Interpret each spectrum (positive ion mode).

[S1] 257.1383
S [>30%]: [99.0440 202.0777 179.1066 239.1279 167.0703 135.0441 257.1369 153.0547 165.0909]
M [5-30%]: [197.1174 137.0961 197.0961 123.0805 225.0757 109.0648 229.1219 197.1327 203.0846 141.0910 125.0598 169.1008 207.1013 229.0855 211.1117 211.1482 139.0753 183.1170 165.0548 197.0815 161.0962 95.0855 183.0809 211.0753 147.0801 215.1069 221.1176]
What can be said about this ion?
C13H21O5+; most likely C13H20O5 as [M+H]+. No structure assigned. Confidence 0.87. RT = 315 s.
Assigned peaks: m/z 95.0855 C7H11+ (loss of C6H10O5); m/z 99.0440 C5H7O2+ (loss of C8H14O3); m/z 109.0648 C7H9O+ (loss of C6H12O4); m/z 123.0805 C8H11O+ (loss of C5H10O4); m/z 125.0598 C7H9O2+ (loss of C6H12O3); m/z 135.0441 C8H7O2+ (loss of C5H14O3); m/z 137.0961 C9H13O+ (loss of C4H8O4); m/z 139.0753 C8H11O2+ (loss of C5H10O3); m/z 141.0910 C8H13O2+ (loss of C5H8O3); m/z 147.0801 C10H11O+ (loss of C3H10O4); m/z 153.0547 C8H9O3+ (loss of C5H12O2); m/z 161.0962 C11H13O+ (loss of C2H8O4); m/z 165.0909 C10H13O2+ (loss of C3H8O3); m/z 167.0703 C9H11O3+ (loss of C4H10O2); m/z 179.1066 C11H15O2+ (loss of C2H6O3); m/z 197.0815 C10H13O4+ (loss of C3H8O); m/z 197.1174 C11H17O3+ (loss of C2H4O2); m/z 207.1013 C12H15O3+ (loss of CH6O2); m/z 221.1176 C13H17O3+ (loss of 2 H2O); m/z 239.1279 C13H19O4+ (loss of H2O); m/z 257.1369 C13H21O5+ precursor

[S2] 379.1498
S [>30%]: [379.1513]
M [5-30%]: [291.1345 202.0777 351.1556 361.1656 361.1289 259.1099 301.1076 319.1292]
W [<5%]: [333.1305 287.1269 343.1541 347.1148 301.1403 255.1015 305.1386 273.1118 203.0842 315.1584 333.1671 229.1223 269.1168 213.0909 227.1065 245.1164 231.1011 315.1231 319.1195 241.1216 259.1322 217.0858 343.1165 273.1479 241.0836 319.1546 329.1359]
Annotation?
Ion formula probably C18H23N2O7+. The call may need more than this one scan. Confidence 0.70. RT = 321 s.
Assigned peaks: m/z 213.0909 C14H13O2+ (loss of C4H10N2O5); m/z 217.0858 C13H13O3+ (loss of C5H10N2O4); m/z 227.1065 C15H15O2+ (loss of C3H8N2O5); m/z 229.1223 C15H17O2+ (loss of C3H6N2O5); m/z 231.1011 C14H15O3+ (loss of C4H8N2O4); m/z 241.1216 C16H17O2+ (loss of C2H6N2O5); m/z 245.1164 C15H17O3+ (loss of C3H6N2O4); m/z 255.1015 C16H15O3+ (loss of C2H8N2O4); m/z 259.1322 C16H19O3+ (loss of C2H4N2O4); m/z 269.1168 C17H17O3+ (loss of CH6N2O4); m/z 273.1118 C16H17O4+ (loss of C2H6N2O3); m/z 273.1479 C17H21O3+ (loss of CH2N2O4); m/z 287.1269 C17H19O4+ (loss of CH4N2O3); m/z 291.1345 C15H19N2O4+ (loss of C3H4O3); m/z 301.1076 C17H17O5+ (loss of CH6N2O2); m/z 305.1386 C17H21O5+ (loss of CH2N2O2); m/z 319.1292 C16H19N2O5+ (loss of C2H4O2); m/z 351.1556 C17H23N2O6+ (loss of CO); m/z 379.1513 C18H23N2O7+ precursor

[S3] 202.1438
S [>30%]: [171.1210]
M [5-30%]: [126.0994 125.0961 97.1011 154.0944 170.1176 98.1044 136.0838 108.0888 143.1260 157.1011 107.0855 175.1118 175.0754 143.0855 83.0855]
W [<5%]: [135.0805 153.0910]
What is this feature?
Ion formula C10H20NO3+; adduct and structure open. Much of the strong signal is not assigned to this ion. RT = 311 s

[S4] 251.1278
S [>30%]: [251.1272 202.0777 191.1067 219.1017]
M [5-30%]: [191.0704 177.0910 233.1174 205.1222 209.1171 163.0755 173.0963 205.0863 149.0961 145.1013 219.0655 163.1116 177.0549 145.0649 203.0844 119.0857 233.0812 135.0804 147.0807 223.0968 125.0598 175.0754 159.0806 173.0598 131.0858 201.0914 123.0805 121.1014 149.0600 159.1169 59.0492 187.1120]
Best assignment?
Ion formula C14H19O4+; adduct and structure open. Confidence 1.00. RT = 317 s.
Assigned peaks: m/z 59.0492 C3H7O+ (loss of C11H12O3); m/z 119.0857 C9H11+ (loss of C5H8O4); m/z 121.1014 C9H13+ (loss of C5H6O4); m/z 123.0805 C8H11O+ (loss of C6H8O3); m/z 125.0598 C7H9O2+ (loss of C7H10O2); m/z 131.0858 C10H11+ (loss of C4H8O4); m/z 135.0804 C9H11O+ (loss of C5H8O3); m/z 145.0649 C10H9O+ (loss of C4H10O3); m/z 145.1013 C11H13+ (loss of C3H6O4); m/z 147.0807 C10H11O+ (loss of C4H8O3); m/z 149.0600 C9H9O2+ (loss of C5H10O2); m/z 149.0961 C10H13O+ (loss of C4H6O3); m/z 159.0806 C11H11O+ (loss of C3H8O3); m/z 159.1169 C12H15+ (loss of C2H4O4); m/z 163.0755 C10H11O2+ (loss of C4H8O2); m/z 163.1116 C11H15O+ (loss of C3H4O3); m/z 173.0598 C11H9O2+ (loss of C3H10O2); m/z 173.0963 C12H13O+ (loss of C2H6O3); m/z 175.0754 C11H11O2+ (loss of C3H8O2); m/z 177.0549 C10H9O3+ (loss of C4H10O); m/z 177.0910 C11H13O2+ (loss of C3H6O2); m/z 187.1120 C13H15O+ (loss of CH2O2 + H2O); m/z 191.0704 C11H11O3+ (loss of C3H8O); m/z 191.1067 C12H15O2+ (loss of C2H4O2); m/z 201.0914 C13H13O2+ (loss of CH6O2); m/z 205.0863 C12H13O3+ (loss of C2H6O); m/z 205.1222 C13H17O2+ (loss of CH2O2); m/z 209.1171 C12H17O3+ (loss of C2H2O); m/z 219.1017 C13H15O3+ (loss of CH4O); m/z 223.0968 C12H15O4+ (loss of C2H4); m/z 233.1174 C14H17O3+ (loss of H2O); m/z 251.1272 C14H19O4+ precursor

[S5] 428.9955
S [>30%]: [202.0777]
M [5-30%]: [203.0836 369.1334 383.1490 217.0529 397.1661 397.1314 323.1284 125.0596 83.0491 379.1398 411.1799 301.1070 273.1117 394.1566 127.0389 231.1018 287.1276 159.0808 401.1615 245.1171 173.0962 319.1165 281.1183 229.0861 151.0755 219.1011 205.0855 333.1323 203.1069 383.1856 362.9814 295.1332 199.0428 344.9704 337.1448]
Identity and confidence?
By mass alone: 151.0755 C9H11O2+, 127.0389 C6H7O3+, 125.0596 C7H9O2+, 83.0491 C5H7O+. RT = 313 s

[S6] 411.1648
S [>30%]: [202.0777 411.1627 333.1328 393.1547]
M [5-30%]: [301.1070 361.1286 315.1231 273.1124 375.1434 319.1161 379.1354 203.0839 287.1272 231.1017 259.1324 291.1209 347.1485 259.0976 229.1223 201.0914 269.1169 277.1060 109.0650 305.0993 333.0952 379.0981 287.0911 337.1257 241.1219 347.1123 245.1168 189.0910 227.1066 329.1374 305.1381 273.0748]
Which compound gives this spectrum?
C20H27O9+; most likely C20H26O9 as [M+H]+. No structure assigned. Confidence 0.89. RT = 317 s.
Assigned peaks: m/z 109.0650 C7H9O+; m/z 189.0910 C12H13O2+; m/z 201.0914 C13H13O2+; m/z 227.1066 C15H15O2+ (loss of C5H12O7); m/z 229.1223 C15H17O2+ (loss of C5H10O7); m/z 231.1017 C14H15O3+ (loss of C6H12O6); m/z 241.1219 C16H17O2+ (loss of C4H10O7); m/z 245.1168 C15H17O3+ (loss of C5H10O6); m/z 259.1324 C16H19O3+ (loss of C4H8O6); m/z 269.1169 C17H17O3+ (loss of C3H10O6); m/z 273.1124 C16H17O4+ (loss of C4H10O5); m/z 287.1272 C17H19O4+ (loss of C3H8O5); m/z 301.1070 C17H17O5+ (loss of C3H10O4); m/z 305.1381 C17H21O5+ (loss of C3H6O4); m/z 315.1231 C18H19O5+ (loss of C2H8O4); m/z 329.1374 C19H21O5+ (loss of CH6O4); m/z 333.1328 C18H21O6+ (loss of C2H6O3); m/z 347.1123 C18H19O7+ (loss of C2H8O2); m/z 347.1485 C19H23O6+ (loss of CH2O2 + H2O); m/z 361.1286 C19H21O7+ (loss of CH6O2); m/z 375.1434 C20H23O7+ (loss of 2 H2O); m/z 393.1547 C20H25O8+ (loss of H2O); m/z 411.1627 C20H27O9+ precursor

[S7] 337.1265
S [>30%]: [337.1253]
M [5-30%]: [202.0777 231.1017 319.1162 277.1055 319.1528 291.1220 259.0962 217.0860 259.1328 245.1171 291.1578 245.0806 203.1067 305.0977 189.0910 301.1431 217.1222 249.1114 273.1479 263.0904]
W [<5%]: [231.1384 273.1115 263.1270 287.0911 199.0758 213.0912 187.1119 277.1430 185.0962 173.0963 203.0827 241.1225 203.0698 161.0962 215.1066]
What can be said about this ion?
Mass differences fit H2O to 319.1162, CH2O2 to 291.1220, C2H4O2 to 277.1055, CH2O2 + H2O to 273.1115. RT = 317 s

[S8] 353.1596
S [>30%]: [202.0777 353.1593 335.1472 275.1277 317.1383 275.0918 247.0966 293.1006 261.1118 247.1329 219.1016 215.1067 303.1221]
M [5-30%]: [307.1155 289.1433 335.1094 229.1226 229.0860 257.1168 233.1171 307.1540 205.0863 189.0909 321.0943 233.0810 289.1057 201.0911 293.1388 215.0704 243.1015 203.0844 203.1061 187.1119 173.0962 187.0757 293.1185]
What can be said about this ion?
C18H25O7+; most likely C18H24O7 as [M+H]+. No structure assigned. Confidence 0.88. RT = 308 s.
Assigned peaks: m/z 173.0962 C12H13O+ (loss of C6H12O6); m/z 187.0757 C12H11O2+ (loss of C6H14O5); m/z 187.1119 C13H15O+ (loss of C5H10O6); m/z 189.0909 C12H13O2+ (loss of C6H12O5); m/z 201.0911 C13H13O2+ (loss of C5H12O5); m/z 203.1061 C13H15O2+ (loss of C5H10O5); m/z 205.0863 C12H13O3+ (loss of C6H12O4); m/z 215.1067 C14H15O2+ (loss of C4H10O5); m/z 219.1016 C13H15O3+ (loss of C5H10O4); m/z 229.1226 C15H17O2+ (loss of C3H8O5); m/z 233.0810 C13H13O4+ (loss of C5H12O3); m/z 233.1171 C14H17O3+ (loss of C4H8O4); m/z 243.1015 C15H15O3+ (loss of C3H10O4); m/z 247.0966 C14H15O4+ (loss of C4H10O3); m/z 247.1329 C15H19O3+ (loss of C3H6O4); m/z 257.1168 C16H17O3+ (loss of C2H8O4); m/z 261.1118 C15H17O4+ (loss of C3H8O3); m/z 275.0918 C15H15O5+ (loss of C3H10O2); m/z 275.1277 C16H19O4+ (loss of C2H6O3); m/z 289.1433 C17H21O4+ (loss of CH2O2 + H2O); m/z 293.1388 C16H21O5+ (loss of C2H4O2); m/z 303.1221 C17H19O5+ (loss of CH6O2); m/z 307.1540 C17H23O5+ (loss of CH2O2); m/z 317.1383 C18H21O5+ (loss of 2 H2O); m/z 353.1593 C18H25O7+ precursor

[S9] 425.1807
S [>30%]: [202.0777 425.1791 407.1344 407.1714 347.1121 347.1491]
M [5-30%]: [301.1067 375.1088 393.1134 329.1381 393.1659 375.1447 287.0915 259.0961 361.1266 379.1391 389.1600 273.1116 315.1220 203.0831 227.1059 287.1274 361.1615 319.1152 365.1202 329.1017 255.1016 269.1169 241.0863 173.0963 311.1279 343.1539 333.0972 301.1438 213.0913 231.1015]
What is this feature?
Ion formula probably C21H29O9+. Confidence 0.72. RT = 313 s.
Assigned peaks: m/z 173.0963 C12H13O+; m/z 213.0913 C14H13O2+; m/z 227.1059 C15H15O2+ (loss of C6H14O7); m/z 231.1015 C14H15O3+ (loss of C7H14O6); m/z 259.0961 C15H15O4+ (loss of C6H14O5); m/z 273.1116 C16H17O4+ (loss of C5H12O5); m/z 287.1274 C17H19O4+ (loss of C4H10O5); m/z 301.1438 C18H21O4+ (loss of C3H8O5); m/z 311.1279 C19H19O4+ (loss of C2H10O5); m/z 315.1220 C18H19O5+ (loss of C3H10O4); m/z 329.1017 C18H17O6+ (loss of C3H12O3); m/z 329.1381 C19H21O5+ (loss of C2H8O4); m/z 343.1539 C20H23O5+ (loss of CH6O4); m/z 347.1121 C18H19O7+ (loss of C3H10O2); m/z 347.1491 C19H23O6+ (loss of C2H6O3); m/z 375.1447 C20H23O7+ (loss of CH6O2); m/z 379.1391 C19H23O8+ (loss of C2H6O); m/z 389.1600 C21H25O7+ (loss of 2 H2O); m/z 425.1791 C21H29O9+ precursor

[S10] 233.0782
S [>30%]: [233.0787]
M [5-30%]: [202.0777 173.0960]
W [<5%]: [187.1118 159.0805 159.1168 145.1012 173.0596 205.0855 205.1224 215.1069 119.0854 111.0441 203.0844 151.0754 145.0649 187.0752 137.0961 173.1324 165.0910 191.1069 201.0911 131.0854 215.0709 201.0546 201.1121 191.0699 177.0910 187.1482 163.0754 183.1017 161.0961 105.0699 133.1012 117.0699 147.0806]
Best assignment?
Ion formula C11H14NaO4+; adduct and structure open. This ion alone may not settle the call. RT = 320 s

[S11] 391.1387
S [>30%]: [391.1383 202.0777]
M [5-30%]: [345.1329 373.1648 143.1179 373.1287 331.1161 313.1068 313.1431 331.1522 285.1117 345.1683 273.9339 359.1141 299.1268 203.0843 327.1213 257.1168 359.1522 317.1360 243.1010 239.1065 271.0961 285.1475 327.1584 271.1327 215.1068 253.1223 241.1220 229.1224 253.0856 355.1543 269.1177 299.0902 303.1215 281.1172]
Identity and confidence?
Mass differences fit H2O to 373.1287, CH2O2 to 345.1329, C6H8O6 to 215.1068. By mass alone: 143.1179 C7H15N2O+. RT = 319 s

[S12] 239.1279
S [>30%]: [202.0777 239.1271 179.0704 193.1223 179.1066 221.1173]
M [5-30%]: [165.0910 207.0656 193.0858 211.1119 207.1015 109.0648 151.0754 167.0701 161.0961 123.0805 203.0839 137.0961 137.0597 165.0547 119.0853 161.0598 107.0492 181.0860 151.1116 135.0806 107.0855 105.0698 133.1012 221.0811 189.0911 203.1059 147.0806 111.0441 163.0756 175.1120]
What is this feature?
C13H19O4+; most likely C13H18O4 as [M+H]+. No structure assigned. Confidence 0.83. RT = 319 s.
Assigned peaks: m/z 105.0698 C8H9+ (loss of C5H10O4); m/z 107.0492 C7H7O+ (loss of C6H12O3); m/z 107.0855 C8H11+ (loss of C5H8O4); m/z 109.0648 C7H9O+ (loss of C6H10O3); m/z 111.0441 C6H7O2+ (loss of C7H12O2); m/z 119.0853 C9H11+ (loss of C4H8O4); m/z 123.0805 C8H11O+ (loss of C5H8O3); m/z 133.1012 C10H13+ (loss of C3H6O4); m/z 135.0806 C9H11O+ (loss of C4H8O3); m/z 137.0597 C8H9O2+ (loss of C5H10O2); m/z 137.0961 C9H13O+ (loss of C4H6O3); m/z 147.0806 C10H11O+ (loss of C3H8O3); m/z 151.0754 C9H11O2+ (loss of C4H8O2); m/z 151.1116 C10H15O+ (loss of C3H4O3); m/z 161.0598 C10H9O2+ (loss of C3H10O2); m/z 161.0961 C11H13O+ (loss of C2H6O3); m/z 163.0756 C10H11O2+ (loss of C3H8O2); m/z 165.0547 C9H9O3+ (loss of C4H10O); m/z 165.0910 C10H13O2+ (loss of C3H6O2); m/z 167.0701 C9H11O3+ (loss of C4H8O); m/z 175.1120 C12H15O+ (loss of CH2O2 + H2O); m/z 179.0704 C10H11O3+ (loss of C3H8O); m/z 179.1066 C11H15O2+ (loss of C2H4O2); m/z 181.0860 C10H13O3+ (loss of C3H6O); m/z 189.0911 C12H13O2+ (loss of CH6O2); m/z 193.0858 C11H13O3+ (loss of C2H6O); m/z 193.1223 C12H17O2+ (loss of CH2O2); m/z 203.1059 C13H15O2+ (loss of 2 H2O); m/z 207.1015 C12H15O3+ (loss of CH4O); m/z 221.1173 C13H17O3+ (loss of H2O); m/z 239.1271 C13H19O4+ precursor

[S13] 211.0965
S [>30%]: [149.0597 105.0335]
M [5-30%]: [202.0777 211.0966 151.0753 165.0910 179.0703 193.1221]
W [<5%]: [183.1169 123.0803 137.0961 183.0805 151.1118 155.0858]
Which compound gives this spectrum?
[M+H]+ of C11H14O4; best candidate, uncertain: 2-(2-Hydroxyethoxy)ethyl benzoate, O=C(OCCOCCO)c1ccccc1. Class: Benzene and substituted derivatives. Confidence 0.53. RT = 320 s.
Structure candidates for C11H14O4 [M+H]+, most likely first: 0.53 2-(2-Hydroxyethoxy)ethyl benzoate, O=C(OCCOCCO)c1ccccc1; 0.47 other
Assigned peaks: m/z 105.0335 C7H5O+ (loss of C4H10O3); m/z 123.0803 C8H11O+ (loss of C3H4O3); m/z 137.0961 C9H13O+ (loss of C2H2O3); m/z 149.0597 C9H9O2+ (loss of C2H6O2); m/z 151.0753 C9H11O2+ (loss of C2H4O2); m/z 165.0910 C10H13O2+ (loss of CH2O2); m/z 179.0703 C10H11O3+ (loss of CH4O); m/z 211.0966 C11H15O4+ precursor

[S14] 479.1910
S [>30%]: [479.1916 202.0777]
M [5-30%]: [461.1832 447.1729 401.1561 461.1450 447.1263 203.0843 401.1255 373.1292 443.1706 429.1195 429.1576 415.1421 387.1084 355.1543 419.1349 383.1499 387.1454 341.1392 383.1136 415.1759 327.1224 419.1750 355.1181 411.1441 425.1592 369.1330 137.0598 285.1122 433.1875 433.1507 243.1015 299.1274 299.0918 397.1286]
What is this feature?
Ion formula probably C24H31O10+. The call may need more than this one scan. RT = 312 s

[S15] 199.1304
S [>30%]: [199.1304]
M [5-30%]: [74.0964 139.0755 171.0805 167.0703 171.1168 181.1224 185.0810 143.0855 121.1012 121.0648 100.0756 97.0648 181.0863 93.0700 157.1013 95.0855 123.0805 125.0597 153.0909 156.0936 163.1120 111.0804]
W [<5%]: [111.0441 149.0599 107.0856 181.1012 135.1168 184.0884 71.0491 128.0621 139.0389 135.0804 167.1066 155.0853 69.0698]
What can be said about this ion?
By mass alone: 139.0755 C8H11O2+, 125.0597 C7H9O2+, 123.0805 C8H11O+, 74.0964 C4H12N+. RT = 314 s

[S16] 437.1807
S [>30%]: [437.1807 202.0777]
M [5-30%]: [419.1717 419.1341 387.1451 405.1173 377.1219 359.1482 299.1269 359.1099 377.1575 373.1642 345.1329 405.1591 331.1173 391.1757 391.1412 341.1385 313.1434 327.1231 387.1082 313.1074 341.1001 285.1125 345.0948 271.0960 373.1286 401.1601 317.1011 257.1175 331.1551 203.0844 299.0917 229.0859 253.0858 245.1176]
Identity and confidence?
C22H29O9+; most likely C22H28O9 as [M+H]+. No structure assigned. Confidence 0.71. RT = 317 s.
Assigned peaks: m/z 229.0859 C14H13O3+; m/z 245.1176 C15H17O3+ (loss of C7H12O6); m/z 257.1175 C16H17O3+ (loss of C6H12O6); m/z 271.0960 C16H15O4+ (loss of C6H14O5); m/z 285.1125 C17H17O4+ (loss of C5H12O5); m/z 299.1269 C18H19O4+ (loss of C4H10O5); m/z 313.1434 C19H21O4+ (loss of C3H8O5); m/z 317.1011 C17H17O6+ (loss of C5H12O3); m/z 327.1231 C19H19O5+ (loss of C3H10O4); m/z 331.1173 C18H19O6+ (loss of C4H10O3); m/z 341.1385 C20H21O5+ (loss of C2H8O4); m/z 345.1329 C19H21O6+ (loss of C3H8O3); m/z 359.1482 C20H23O6+ (loss of C2H6O3); m/z 373.1286 C20H21O7+ (loss of C2H8O2); m/z 373.1642 C21H25O6+ (loss of CH2O2 + H2O); m/z 391.1757 C21H27O7+ (loss of CH2O2); m/z 401.1601 C22H25O7+ (loss of 2 H2O); m/z 437.1807 C22H29O9+ precursor

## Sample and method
Listed for the study as a whole: Synechococcus, environmental samples
MS platform: Orbitrap Exploris 480
Study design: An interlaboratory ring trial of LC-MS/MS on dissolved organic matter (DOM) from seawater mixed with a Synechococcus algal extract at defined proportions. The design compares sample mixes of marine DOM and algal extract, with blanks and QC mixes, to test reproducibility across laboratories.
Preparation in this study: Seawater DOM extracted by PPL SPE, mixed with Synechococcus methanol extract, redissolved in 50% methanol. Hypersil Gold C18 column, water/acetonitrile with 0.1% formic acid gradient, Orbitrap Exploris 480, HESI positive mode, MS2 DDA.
This injection: method: Pos mode, MS2, Orbitrap Exploris 480, C18; material: DOM extract with medium algal extract (15 ug)
Title: DOM Interlab Ring Trial LCMS - Lab 26
Keywords: LCMS, DOM, Algal, Interlab
